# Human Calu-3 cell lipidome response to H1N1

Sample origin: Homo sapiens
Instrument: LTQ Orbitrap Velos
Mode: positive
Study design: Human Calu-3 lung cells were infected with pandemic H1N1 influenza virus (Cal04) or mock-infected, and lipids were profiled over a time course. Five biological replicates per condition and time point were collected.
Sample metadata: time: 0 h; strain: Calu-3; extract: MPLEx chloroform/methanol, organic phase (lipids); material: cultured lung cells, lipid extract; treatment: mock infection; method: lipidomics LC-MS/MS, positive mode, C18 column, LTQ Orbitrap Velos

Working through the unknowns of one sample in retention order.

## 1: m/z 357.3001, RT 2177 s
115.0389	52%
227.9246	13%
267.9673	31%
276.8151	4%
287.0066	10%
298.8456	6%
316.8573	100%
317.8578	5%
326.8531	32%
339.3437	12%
Best ion formula, uncertain: C21H41O4+. Some main peaks are unassigned, so the spectrum may be mixed.

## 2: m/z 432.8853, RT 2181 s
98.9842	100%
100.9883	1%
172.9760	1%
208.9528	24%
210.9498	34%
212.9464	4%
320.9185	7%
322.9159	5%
Reads as inorganic or metal-containing ion. (p = 0.80)

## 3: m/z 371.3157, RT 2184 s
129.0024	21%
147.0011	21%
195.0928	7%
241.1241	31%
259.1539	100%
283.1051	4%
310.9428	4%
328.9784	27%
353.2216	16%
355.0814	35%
Ion formula C22H43O4+; adduct and structure open. This scan alone may not settle the call. Some main peaks are unassigned, so the spectrum may be mixed.
